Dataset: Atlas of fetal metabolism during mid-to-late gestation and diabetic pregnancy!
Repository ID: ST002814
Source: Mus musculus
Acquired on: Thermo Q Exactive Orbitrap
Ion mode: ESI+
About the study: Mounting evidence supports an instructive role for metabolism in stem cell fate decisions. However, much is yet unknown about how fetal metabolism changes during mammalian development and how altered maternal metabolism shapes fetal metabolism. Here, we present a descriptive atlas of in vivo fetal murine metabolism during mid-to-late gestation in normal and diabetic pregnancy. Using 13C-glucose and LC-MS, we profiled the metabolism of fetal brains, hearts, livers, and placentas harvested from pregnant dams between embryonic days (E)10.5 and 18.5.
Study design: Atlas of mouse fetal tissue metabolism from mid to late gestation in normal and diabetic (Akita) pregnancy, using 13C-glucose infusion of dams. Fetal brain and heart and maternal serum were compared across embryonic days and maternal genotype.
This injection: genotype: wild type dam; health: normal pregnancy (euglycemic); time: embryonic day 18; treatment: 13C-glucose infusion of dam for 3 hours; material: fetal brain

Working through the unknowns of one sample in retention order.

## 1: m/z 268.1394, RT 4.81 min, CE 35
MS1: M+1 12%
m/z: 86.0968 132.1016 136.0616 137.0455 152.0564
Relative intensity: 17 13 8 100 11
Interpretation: Likely formula C11H17N5O3 ([M+H]+, ion C11H18N5O3+). Likely class: Carboxylic acids and derivatives.
Peaks:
- 86.0968 = C5H12N+ (C6H6N4O3 lost)
- 132.1016 = C6H14NO2+ (C5H4N4O lost)
- 136.0616 = C5H6N5+ (C6H12O3 lost)
- 137.0455 = C5H5N4O+ (C6H13NO2 lost)
- 152.0564 = C5H6N5O+ (C6H12O2 lost)

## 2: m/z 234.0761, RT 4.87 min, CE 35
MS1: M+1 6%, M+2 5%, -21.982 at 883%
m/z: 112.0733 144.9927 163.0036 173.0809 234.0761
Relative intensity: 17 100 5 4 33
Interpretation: Likely formula C7H17NO4S ([M+Na]+, ion C7H17NNaO4S+). Likely class: Organic sulfonic acids and derivatives.
Candidates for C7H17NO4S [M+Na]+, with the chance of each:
- C[N+](C)(CCO)CCCS(=O)(=O)[O-] 32%
- other 68%
Peaks:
- 112.0733 = C4H11NNaO+ (C3H6O3S lost)
- 144.9927 = C3H6NaO3S+ (C4H11NO lost)
- 163.0036 = C3H8NaO4S+ (C4H9N lost)
- 234.0761 = precursor

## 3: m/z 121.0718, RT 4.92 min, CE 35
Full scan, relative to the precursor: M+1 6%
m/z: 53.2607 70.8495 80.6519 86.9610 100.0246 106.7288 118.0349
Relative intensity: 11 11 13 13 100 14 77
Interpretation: Tentative composition C2H9N4O2+. Much of the strong signal is not assigned to this ion.

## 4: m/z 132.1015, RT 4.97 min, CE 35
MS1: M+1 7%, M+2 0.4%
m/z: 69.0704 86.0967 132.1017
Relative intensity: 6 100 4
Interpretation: Likely formula C6H13NO2 ([M+H]+, ion C6H14NO2+). Likely class: Carboxylic acids and derivatives.
Candidates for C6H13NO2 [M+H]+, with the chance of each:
- Norleucine, CCCCC(N)C(=O)O 30%
- Leucine, CC(C)CC(N)C(=O)O 13%
- Isoleucine, CCC(C)C(N)C(=O)O 3%
- other 54%
Peaks:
- 69.0704 = C5H9+ (CH5NO2 lost)
- 86.0967 = C5H12N+ (CH2O2 lost)
- 132.1017 = precursor

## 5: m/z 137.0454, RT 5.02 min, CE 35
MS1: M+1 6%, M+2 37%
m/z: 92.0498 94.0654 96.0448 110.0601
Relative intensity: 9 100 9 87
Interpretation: Tentative composition C5H5N4O+. This scan alone may not settle the call. Much of the strong signal is not assigned to this ion.

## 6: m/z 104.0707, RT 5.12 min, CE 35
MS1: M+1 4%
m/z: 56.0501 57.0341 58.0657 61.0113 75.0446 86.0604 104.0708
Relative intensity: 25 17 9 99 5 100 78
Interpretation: [M+H]+ of C4H9NO2; best candidate, uncertain: 3-aminoisobutanoic acid, CC(CN)C(=O)O.
Candidates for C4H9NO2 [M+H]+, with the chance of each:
- 3-aminoisobutanoic acid, CC(CN)C(=O)O 61%
- other 39%
Peaks:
- 56.0501 = C3H6N+ (CH4O2 lost)
- 57.0341 = C3H5O+ (CH5NO lost)
- 58.0657 = C3H8N+ (CH2O2 lost)
- 75.0446 = C3H7O2+ (CH3N lost)
- 86.0604 = C4H8NO+ (H2O lost)
- 104.0708 = precursor

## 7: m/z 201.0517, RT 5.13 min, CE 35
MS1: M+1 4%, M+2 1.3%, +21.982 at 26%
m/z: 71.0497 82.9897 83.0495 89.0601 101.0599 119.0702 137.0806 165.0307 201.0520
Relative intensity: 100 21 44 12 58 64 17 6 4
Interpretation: [M+H]+ of C5H13O6P, probably OCC(CO)(CO)COP(O)O.
Candidates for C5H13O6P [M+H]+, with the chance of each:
- OCC(CO)(CO)COP(O)O 72%
- other 28%
Peaks:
- 71.0497 = C4H7O+ (CH7O5P lost)
- 82.9897 = H4O3P+ (C5H10O3 lost)
- 83.0495 = C5H7O+ (H7O5P lost)
- 89.0601 = C4H9O2+ (CH5O4P lost)
- 101.0599 = C5H9O2+ (H5O4P lost)
- 119.0702 = C5H11O3+ (*CC(CO)(CO)CO)
- 165.0307 = C5H10O4P+ (2 H2O lost)
- 201.0520 = precursor

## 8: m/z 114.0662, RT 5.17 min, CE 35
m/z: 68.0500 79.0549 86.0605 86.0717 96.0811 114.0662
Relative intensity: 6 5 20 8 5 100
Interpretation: Composition C4H8N3O+; not identified further. The spectrum may be mixed.
